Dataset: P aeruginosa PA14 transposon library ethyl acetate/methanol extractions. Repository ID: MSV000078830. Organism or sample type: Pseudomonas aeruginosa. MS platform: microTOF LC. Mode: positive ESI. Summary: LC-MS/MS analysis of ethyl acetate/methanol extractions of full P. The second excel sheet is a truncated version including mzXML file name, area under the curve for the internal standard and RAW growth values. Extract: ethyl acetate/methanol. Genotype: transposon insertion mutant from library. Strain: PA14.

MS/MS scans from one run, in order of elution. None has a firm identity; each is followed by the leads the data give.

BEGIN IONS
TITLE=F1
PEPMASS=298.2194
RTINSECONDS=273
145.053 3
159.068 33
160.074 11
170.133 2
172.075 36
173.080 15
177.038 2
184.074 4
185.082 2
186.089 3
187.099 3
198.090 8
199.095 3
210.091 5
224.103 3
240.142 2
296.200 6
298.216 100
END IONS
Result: Likely formula C20H27NO ([M+H]+, ion C20H28NO+). This scan alone may not settle the call. (p = 0.79).
Ranked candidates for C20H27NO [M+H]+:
  2-[(Z)-undec-4-enyl]-1H-quinolin-4-one, CCCCCCC=CCCCc1cc(=O)c2ccccc2[nH]1 26%
  none of these 74%

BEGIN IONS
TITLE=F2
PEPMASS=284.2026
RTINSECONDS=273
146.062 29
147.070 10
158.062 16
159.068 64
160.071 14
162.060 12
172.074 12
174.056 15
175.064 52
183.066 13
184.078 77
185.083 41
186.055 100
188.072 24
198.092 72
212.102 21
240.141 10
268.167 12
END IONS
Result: Tentative composition C19H26NO+. This scan alone may not settle the call.

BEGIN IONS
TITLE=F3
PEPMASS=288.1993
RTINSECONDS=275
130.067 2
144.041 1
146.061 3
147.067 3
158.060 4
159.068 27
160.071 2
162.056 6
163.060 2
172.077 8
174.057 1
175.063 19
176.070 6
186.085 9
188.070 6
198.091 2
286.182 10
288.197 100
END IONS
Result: Tentative composition C18H26NO2+. This scan alone may not settle the call. (p = 0.52)

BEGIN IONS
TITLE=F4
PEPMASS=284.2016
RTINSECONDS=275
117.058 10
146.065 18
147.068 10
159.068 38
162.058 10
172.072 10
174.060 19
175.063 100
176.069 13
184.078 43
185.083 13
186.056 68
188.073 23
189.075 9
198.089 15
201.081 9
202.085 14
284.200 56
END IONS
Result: Tentative composition C19H26NO+. This scan alone may not settle the call. Some main peaks are unassigned, so the spectrum may be mixed.

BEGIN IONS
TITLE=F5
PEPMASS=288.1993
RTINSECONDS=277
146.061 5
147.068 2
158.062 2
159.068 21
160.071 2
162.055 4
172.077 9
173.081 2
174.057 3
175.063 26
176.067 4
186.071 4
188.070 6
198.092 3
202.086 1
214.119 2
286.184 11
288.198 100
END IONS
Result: Tentative composition C18H26NO2+. This scan alone may not settle the call. (p = 0.74)

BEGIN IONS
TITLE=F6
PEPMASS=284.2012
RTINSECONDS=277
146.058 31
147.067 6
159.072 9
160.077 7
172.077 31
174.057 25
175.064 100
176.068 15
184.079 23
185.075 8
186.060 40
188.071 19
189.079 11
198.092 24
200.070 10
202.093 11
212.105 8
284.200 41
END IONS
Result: Likely calcium adduct ion: CaC13H30N3O+. (p = 0.91)

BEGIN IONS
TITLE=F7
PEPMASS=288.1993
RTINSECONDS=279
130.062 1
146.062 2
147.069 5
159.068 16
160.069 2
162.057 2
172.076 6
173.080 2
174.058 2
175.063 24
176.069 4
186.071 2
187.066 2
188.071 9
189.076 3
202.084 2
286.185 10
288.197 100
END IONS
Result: Tentative composition C18H26NO2+. This scan alone may not settle the call. (p = 0.56)

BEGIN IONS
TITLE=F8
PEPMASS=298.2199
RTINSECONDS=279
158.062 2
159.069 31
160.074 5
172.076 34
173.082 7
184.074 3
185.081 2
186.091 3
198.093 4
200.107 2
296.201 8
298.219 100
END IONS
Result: Main product ions: 198.093 C13H12NO+, 172.076 C11H10NO+. Tentatively CCCCCCCCC=CCc1cc(=O)c2ccccc2[nH]1 or a related isomer (C20H27NO, [M+H]+). Class: Quinolines and derivatives. (p = 0.52).
Ranked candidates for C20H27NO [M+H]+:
  CCCCCCCCC=CCc1cc(=O)c2ccccc2[nH]1 52%
  2-[(E)-dec-1-enyl]-1-methylquinolin-4-one, CCCCCCCCC=Cc1cc(=O)c2ccccc2n1C 6%
  2-octyl-1-prop-1-enylquinolin-4-one, CC=Cn1c(CCCCCCCC)cc(=O)c2ccccc21 4%
  none of these 38%

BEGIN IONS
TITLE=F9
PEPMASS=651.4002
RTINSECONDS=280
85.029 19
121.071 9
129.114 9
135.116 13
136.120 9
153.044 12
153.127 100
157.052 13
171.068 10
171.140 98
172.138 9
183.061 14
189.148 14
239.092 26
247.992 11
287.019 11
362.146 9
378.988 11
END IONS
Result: Tentative composition C32H59O13+.

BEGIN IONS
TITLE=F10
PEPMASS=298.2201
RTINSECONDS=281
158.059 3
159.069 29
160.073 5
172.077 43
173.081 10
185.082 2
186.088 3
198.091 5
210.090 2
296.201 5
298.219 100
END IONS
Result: Fragments: 198.091 C13H12NO+, 172.077 C11H10NO+, 158.059 C10H8NO+. Tentatively CCCCCCCCC=CCc1cc(=O)c2ccccc2[nH]1 or a related isomer (C20H27NO, [M+H]+). Class: Quinolines and derivatives. (p = 0.52).
Ranked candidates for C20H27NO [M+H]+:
  CCCCCCCCC=CCc1cc(=O)c2ccccc2[nH]1 52%
  2-[(E)-dec-1-enyl]-1-methylquinolin-4-one, CCCCCCCCC=Cc1cc(=O)c2ccccc2n1C 6%
  2-octyl-1-prop-1-enylquinolin-4-one, CC=Cn1c(CCCCCCCC)cc(=O)c2ccccc21 4%
  none of these 38%

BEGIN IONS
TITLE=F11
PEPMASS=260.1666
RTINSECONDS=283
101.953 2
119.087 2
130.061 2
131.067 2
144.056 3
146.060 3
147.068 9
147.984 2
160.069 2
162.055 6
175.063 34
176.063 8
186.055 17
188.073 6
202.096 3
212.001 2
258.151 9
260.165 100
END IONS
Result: Likely calcium adduct ion: CaC15H26N+. (p = 0.58)

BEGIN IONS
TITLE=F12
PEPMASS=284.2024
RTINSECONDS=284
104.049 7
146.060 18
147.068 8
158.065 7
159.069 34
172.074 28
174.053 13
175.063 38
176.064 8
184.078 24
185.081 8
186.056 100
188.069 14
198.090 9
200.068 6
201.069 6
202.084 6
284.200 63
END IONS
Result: Tentative composition C19H26NO+. This scan alone may not settle the call.

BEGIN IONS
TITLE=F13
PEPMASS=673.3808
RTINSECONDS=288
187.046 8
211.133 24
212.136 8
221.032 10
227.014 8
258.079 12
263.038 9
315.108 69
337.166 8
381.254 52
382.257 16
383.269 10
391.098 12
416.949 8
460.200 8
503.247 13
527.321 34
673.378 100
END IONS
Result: Tentative composition C32H58NaO13+. This scan alone may not settle the call. (p = 0.68).
Ranked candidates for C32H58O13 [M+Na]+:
  Rha-Rha-C10-C10, CCCCCCCC(CC(=O)O)OC(=O)CC(CCCCCCC)OC1OC(C)C(O)C(O)C1OC1OC(C)C(O)C(O)C1O 24%
  CCCCCC(C)C(CC(=O)O)OC(=O)CC(OC1OC(C)C(O)C(O)C1OC1OC(C)C(O)C(O)C1O)C(C)CCCCC 6%
  CCCCCCCC(CC(=O)O)OC(=O)CC(CCCCCCC)OC1OC(C)C(O)C(OC2OC(C)C(O)C(O)C2O)C1O 6%
  none of these 64%

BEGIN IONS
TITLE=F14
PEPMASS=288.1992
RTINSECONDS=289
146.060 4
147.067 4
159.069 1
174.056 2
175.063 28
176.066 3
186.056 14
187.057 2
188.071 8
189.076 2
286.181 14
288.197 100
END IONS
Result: Likely calcium adduct ion: CaC17H30N+. (p = 0.56)

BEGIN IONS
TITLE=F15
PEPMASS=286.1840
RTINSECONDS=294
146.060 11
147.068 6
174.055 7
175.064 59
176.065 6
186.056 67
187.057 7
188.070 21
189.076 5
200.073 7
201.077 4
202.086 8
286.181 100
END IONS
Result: Likely calcium adduct ion: CaC15H29NNa+. (p = 0.79)

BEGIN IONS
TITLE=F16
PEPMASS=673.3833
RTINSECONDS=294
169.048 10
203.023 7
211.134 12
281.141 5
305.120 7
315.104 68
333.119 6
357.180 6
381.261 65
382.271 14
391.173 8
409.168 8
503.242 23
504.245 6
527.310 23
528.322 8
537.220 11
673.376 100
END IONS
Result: Tentative composition C32H58NaO13+. This scan alone may not settle the call. (p = 0.74).
Ranked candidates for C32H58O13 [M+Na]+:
  Rha-Rha-C10-C10, CCCCCCCC(CC(=O)O)OC(=O)CC(CCCCCCC)OC1OC(C)C(O)C(O)C1OC1OC(C)C(O)C(O)C1O 24%
  CCCCCCCC(CC(=O)O)OC(=O)CC(CCCCCCC)OC1OC(C)C(O)C(OC2OC(C)C(O)C(O)C2O)C1O 7%
  CCCCCC(C)C(CC(=O)O)OC(=O)CC(OC1OC(C)C(O)C(O)C1OC1OC(C)C(O)C(O)C1O)C(C)CCCCC 4%
  none of these 65%

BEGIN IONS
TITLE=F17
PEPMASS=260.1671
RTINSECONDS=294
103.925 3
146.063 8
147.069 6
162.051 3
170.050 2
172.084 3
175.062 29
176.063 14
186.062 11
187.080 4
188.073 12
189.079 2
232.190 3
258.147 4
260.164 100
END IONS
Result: Tentative composition C16H22NO2+. This scan alone may not settle the call.

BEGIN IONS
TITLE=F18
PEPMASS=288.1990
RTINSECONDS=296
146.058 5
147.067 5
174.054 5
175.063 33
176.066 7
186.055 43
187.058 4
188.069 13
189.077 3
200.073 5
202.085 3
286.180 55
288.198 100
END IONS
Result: Likely calcium adduct ion: CaC17H30N+. (p = 0.56)

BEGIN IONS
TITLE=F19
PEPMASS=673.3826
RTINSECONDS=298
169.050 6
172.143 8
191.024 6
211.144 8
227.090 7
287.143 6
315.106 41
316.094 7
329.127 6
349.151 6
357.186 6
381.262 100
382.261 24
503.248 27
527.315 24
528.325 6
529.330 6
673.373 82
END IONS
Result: Tentatively Rha-Rha-C10-C10, CCCCCCCC(CC(=O)O)OC(=O)CC(CCCCCCC)OC1OC(C)C(O)C(O)C1OC1OC(C)C(O)C(O)C1O or a related isomer (C32H58O13, [M+Na]+). (p = 0.61).
Ranked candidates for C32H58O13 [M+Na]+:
  Rha-Rha-C10-C10, CCCCCCCC(CC(=O)O)OC(=O)CC(CCCCCCC)OC1OC(C)C(O)C(O)C1OC1OC(C)C(O)C(O)C1O 61%
  CCCCCCCC(CC(=O)O)OC(=O)CC(CCCCCCC)OC1OC(C)C(O)C(OC2OC(C)C(O)C(O)C2O)C1O 6%
  CCCCCCCC(CC(=O)O)OC(=O)CC(CCCCCCC)OC1(OC2OC(C)C(O)C(O)C2O)COC(C)C(O)C1O 5%
  CCCCCC(C)C(CC(=O)O)OC(=O)CC(OC1OC(C)C(O)C(O)C1OC1OC(C)C(O)C(O)C1O)C(C)CCCCC 4%
  none of these 24%

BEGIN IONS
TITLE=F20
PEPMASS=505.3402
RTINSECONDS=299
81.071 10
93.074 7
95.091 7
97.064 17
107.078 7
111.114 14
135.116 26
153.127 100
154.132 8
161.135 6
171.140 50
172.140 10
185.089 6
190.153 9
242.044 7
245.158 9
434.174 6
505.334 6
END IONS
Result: Tentatively Rha-C10-C10, CCCCCCCC(CC(=O)O)OC(=O)CC(CCCCCCC)OC1OC(C)C(O)C(O)C1O or a related isomer (C26H48O9, [M+H]+). This scan alone may not settle the call. (p = 0.51).
Ranked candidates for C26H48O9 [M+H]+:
  Rha-C10-C10, CCCCCCCC(CC(=O)O)OC(=O)CC(CCCCCCC)OC1OC(C)C(O)C(O)C1O 34%
  CCCCCCCCCCCC(CC(=O)O)OC(=O)CC(CCC)OC1OC(C)C(O)C(O)C1O 3%
  none of these 63%

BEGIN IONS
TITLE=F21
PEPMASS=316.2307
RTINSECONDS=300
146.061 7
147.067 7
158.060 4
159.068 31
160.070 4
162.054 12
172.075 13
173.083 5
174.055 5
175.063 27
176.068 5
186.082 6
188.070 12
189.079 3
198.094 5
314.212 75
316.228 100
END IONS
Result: Likely formula C20H29NO2 ([M+H]+, ion C20H30NO2+). (p = 0.97).
Ranked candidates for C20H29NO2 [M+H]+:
  1-hydroxy-2-undecylquinolin-4-one, CCCCCCCCCCCc1cc(=O)c2ccccc2n1O 46%
  3-hydroxy-2-undecyl-1H-quinolin-4-one, CCCCCCCCCCCc1[nH]c2ccccc2c(=O)c1O 6%
  2-decyl-1-hydroxy-3-methylquinolin-4-one, CCCCCCCCCCc1c(C)c(=O)c2ccccc2n1O 4%
  none of these 44%

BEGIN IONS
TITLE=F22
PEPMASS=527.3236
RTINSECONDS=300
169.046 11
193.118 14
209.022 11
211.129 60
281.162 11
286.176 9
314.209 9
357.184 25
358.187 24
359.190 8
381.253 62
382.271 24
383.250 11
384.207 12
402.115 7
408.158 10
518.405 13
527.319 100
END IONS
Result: Tentative composition C26H48NaO9+. This scan alone may not settle the call. (p = 0.87)

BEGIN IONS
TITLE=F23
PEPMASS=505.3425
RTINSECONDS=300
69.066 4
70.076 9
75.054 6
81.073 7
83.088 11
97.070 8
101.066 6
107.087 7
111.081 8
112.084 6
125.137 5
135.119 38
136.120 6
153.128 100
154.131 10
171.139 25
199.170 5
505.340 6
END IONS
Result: Likely Rha-C10-C10, CCCCCCCC(CC(=O)O)OC(=O)CC(CCCCCCC)OC1OC(C)C(O)C(O)C1O or a close isomer (C26H48O9, [M+H]+). (p = 0.77).
Ranked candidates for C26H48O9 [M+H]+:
  Rha-C10-C10, CCCCCCCC(CC(=O)O)OC(=O)CC(CCCCCCC)OC1OC(C)C(O)C(O)C1O 77%
  none of these 23%

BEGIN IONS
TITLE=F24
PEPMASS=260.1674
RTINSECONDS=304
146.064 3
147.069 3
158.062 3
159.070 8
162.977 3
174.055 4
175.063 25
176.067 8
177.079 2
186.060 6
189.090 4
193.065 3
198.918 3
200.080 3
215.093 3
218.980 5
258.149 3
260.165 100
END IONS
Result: Likely calcium adduct ion: CaC15H26N+. (p = 0.68)

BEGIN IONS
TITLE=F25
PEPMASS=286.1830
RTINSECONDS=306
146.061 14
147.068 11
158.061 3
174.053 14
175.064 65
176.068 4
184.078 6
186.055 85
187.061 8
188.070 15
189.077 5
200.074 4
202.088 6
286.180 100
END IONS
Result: Likely calcium adduct ion: CaC15H29NNa+. (p = 0.79)
